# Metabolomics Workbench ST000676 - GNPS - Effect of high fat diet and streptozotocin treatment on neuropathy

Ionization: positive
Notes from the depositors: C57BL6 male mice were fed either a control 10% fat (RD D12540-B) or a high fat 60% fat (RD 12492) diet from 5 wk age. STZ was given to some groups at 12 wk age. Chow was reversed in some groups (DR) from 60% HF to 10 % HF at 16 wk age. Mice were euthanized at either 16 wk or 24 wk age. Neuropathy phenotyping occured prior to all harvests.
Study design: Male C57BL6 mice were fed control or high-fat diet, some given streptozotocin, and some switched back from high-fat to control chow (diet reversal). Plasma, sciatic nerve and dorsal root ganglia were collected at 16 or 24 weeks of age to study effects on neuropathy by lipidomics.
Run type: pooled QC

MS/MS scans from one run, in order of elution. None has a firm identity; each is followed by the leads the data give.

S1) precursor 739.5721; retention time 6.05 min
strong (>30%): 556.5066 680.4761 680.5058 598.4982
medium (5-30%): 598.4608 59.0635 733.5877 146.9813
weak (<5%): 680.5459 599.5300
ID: Tentative composition C40H81N2NaO6P+. A better scan would help confirm this.
Assigned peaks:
- m/z 146.9813 C2H5NaO4P+
- m/z 598.4608 C34H65NO5P+

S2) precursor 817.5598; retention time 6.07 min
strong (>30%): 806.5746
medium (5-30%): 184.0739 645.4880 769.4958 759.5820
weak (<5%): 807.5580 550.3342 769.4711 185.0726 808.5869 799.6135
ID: Tentative composition C45H80NNaO8P+. What was isolated is the M+1 isotope of that ion.

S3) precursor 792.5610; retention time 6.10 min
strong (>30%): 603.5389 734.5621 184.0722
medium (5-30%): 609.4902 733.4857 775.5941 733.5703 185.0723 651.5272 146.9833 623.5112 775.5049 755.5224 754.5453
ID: Tentative composition C45H79NO8P+.
Assigned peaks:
- m/z 146.9833 C4H4O4P+
- m/z 184.0722 C9H12O4+•
- m/z 603.5389 C42H69NO+•
- m/z 734.5621 C44H79O6P+•

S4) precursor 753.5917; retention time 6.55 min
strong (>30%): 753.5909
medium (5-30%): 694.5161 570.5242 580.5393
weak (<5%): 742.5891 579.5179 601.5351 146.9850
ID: Probably SM 36:1;O2, C41H83N2O6P, as [M+Na]+.
Assigned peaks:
- m/z 694.5161 C38H74NNaO6P+ (C3H9N lost)
- m/z 753.5909 C41H83N2NaO6P+ (precursor)

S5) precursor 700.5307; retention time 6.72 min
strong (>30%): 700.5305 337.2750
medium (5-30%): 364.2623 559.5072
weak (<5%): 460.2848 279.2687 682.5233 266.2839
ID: Tentatively the lipid PE O-34:3 (C39H74NO7P, [M+H]+).
Assigned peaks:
- m/z 279.2687 C19H35O+
- m/z 337.2750 C21H37O3+
- m/z 460.2848 C23H43NO6P+
- m/z 559.5072 C37H67O3+
- m/z 700.5305 C39H75NO7P+ (precursor)

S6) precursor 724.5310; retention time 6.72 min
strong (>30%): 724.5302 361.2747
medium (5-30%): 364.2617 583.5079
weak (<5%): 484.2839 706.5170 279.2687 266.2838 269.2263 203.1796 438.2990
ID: Tentatively the lipid PE O-36:5 (C41H74NO7P, [M+H]+).
Assigned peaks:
- m/z 266.2838 C18H36N+
- m/z 279.2687 C19H35O+
- m/z 361.2747 C23H37O3+
- m/z 484.2839 C25H43NO6P+
- m/z 583.5079 C39H67O3+
- m/z 706.5170 C41H73NO6P+ (H2O lost)
- m/z 724.5302 C41H75NO7P+ (precursor)

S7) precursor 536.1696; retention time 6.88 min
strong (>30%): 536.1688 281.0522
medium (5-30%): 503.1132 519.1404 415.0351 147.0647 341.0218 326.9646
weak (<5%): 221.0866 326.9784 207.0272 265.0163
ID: Likely siloxane background ion.

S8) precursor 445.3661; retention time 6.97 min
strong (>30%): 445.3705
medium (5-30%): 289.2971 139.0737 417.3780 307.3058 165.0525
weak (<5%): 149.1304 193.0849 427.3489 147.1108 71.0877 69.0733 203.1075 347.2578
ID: Tentative composition C29H49O3+. A better scan would help confirm this.

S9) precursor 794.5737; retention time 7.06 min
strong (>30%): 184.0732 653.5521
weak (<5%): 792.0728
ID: Tentative composition C45H81NO8P+. Likely class: Glycerophospholipids.
Assigned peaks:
- m/z 184.0732 C5H15NO4P+
- m/z 653.5521 C43H73O4+

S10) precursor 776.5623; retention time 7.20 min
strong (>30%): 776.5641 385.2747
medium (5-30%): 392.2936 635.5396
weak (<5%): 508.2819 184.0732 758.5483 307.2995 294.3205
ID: Tentatively the lipid PE O-40:7 (C45H78NO7P, [M+H]+).
Assigned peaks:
- m/z 184.0732 C5H15NO4P+
- m/z 385.2747 C25H37O3+
- m/z 508.2819 C27H43NO6P+
- m/z 635.5396 C43H71O3+
- m/z 758.5483 C45H77NO6P+ (H2O lost)
- m/z 776.5641 C45H79NO7P+ (precursor)

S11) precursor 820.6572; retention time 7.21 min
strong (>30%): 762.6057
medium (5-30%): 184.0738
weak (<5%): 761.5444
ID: Tentative composition C47H92NNaO6P+. Another ion of the same compound would help confirm this.

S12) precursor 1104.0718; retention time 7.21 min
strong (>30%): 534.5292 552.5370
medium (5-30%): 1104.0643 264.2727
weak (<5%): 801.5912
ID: Tentative composition C70H139N2O6+. Much of the strong signal is not assigned to this ion.

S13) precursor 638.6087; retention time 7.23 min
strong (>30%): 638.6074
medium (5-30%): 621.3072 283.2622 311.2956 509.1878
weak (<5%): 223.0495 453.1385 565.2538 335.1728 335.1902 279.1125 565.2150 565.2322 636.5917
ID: The ion is C40H80NO4+. A better scan would help confirm this.

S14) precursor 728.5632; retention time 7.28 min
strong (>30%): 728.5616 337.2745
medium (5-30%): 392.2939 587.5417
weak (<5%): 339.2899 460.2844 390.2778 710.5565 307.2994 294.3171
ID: Tentatively the lipid PE O-36:3 (C41H78NO7P, [M+H]+).
Assigned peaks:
- m/z 294.3171 C20H40N+
- m/z 307.2994 C21H39O+
- m/z 337.2745 C21H37O3+
- m/z 339.2899 C21H39O3+
- m/z 460.2844 C23H43NO6P+
- m/z 587.5417 C39H71O3+
- m/z 728.5616 C41H79NO7P+ (precursor)

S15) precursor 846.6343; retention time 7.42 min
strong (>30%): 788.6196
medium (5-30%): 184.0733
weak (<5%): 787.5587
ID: Tentative composition C48H90NNaO7P+. A better scan would help confirm this. Much of the strong signal is not assigned to this ion.

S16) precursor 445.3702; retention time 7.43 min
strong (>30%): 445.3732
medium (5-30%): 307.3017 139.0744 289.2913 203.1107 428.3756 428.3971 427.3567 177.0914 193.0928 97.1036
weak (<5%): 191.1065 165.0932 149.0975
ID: Neutral losses: H2O to 427.3567. No confident formula. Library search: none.

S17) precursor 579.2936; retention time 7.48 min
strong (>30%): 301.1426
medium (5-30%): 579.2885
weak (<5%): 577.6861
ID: Tentative composition C32H44NaO8+.

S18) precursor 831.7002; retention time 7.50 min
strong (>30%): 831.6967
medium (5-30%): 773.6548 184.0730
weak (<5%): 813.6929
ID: Tentatively the lipid SM 42:1;O3 (C47H95N2O7P, [M+H]+). A better scan would help confirm this.
Assigned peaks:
- m/z 184.0730 C5H15NO4P+
- m/z 773.6548 C44H90N2O6P+ (C3H6O lost)
- m/z 831.6967 C47H96N2O7P+ (precursor)

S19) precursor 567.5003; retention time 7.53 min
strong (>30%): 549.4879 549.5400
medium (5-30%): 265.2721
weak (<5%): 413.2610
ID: Tentative composition C35H67O5+.
Assigned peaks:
- m/z 549.4879 C35H65O4+ (H2O lost)

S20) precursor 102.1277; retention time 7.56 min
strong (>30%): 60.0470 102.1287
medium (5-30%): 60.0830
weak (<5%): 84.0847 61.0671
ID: Tentative composition C6H16N+.

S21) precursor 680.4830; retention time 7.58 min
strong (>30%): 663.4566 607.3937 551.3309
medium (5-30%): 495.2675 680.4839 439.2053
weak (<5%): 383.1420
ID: [M+NH4]+ of C42H63O4P; best candidate, uncertain: Tris(2,4-di-tert-butylphenyl)phosphate, CC(C)(C)c1ccc(OP(=O)(Oc2ccc(C(C)(C)C)cc2C(C)(C)C)Oc2ccc(C(C)(C)C)cc2C(C)(C)C)c(C(C)(C)C)c1. Likely class: Organic phosphoric acids and derivatives.
Assigned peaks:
- m/z 439.2053 C26H32O4P+
- m/z 495.2675 C30H40O4P+
- m/z 551.3309 C34H48O4P+
- m/z 607.3937 C38H56O4P+ (C4H11N lost)
- m/z 663.4566 C42H64O4P+ (NH3 lost)
- m/z 680.4839 C42H67NO4P+ (precursor)
Candidates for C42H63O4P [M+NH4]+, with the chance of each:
- Tris(2,4-di-tert-butylphenyl)phosphate, CC(C)(C)c1ccc(OP(=O)(Oc2ccc(C(C)(C)C)cc2C(C)(C)C)Oc2ccc(C(C)(C)C)cc2C(C)(C)C)c(C(C)(C)C)c1: 0.61
- tris(3,5-ditert-butylphenyl) phosphate, CC(C)(C)c1cc(OP(=O)(Oc2cc(C(C)(C)C)cc(C(C)(C)C)c2)Oc2cc(C(C)(C)C)cc(C(C)(C)C)c2)cc(C(C)(C)C)c1: 0.04
- something else: 0.35

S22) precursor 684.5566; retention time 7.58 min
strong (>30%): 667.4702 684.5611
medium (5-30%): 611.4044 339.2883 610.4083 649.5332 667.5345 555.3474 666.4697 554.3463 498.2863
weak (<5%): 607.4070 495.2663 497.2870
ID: The ion is C43H74NO5+. Much of the strong signal is not assigned to this ion.

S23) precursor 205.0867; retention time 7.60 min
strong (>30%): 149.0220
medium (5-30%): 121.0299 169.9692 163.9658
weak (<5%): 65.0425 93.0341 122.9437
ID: Tentative composition C12H13O3+. May be an in-source fragment.

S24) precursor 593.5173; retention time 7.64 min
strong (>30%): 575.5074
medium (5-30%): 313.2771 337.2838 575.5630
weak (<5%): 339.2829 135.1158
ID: Tentative composition C37H69O5+. A better scan would help confirm this.

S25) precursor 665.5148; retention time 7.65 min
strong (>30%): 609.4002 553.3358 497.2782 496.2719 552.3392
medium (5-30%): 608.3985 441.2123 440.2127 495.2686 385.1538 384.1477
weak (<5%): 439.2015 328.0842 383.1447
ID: The ion is C41H70NaO5+. Another ion of the same compound would help confirm this.

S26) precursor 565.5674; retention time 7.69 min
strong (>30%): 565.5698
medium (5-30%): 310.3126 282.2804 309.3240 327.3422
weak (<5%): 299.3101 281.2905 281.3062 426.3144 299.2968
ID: Tentative composition C36H73N2O2+. The call may need more than this one scan.

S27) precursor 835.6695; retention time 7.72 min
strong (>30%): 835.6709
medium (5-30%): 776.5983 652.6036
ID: Tentative composition C47H93N2NaO6P+. A better scan would help confirm this.

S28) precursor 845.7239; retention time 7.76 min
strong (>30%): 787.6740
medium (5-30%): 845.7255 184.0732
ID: Probably HexCer 42:1;O3, C48H93NO9, as [M+NH4]+. A better scan would help confirm this.
Assigned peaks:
- m/z 184.0732 C9H12O4+•
- m/z 787.6740 C45H91N2O8+ (C3H6O lost)
- m/z 845.7255 C48H97N2O9+ (precursor)

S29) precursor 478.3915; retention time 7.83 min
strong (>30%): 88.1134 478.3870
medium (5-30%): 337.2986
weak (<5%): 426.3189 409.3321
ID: Tentative composition C29H52NO4+. A better scan would help confirm this.
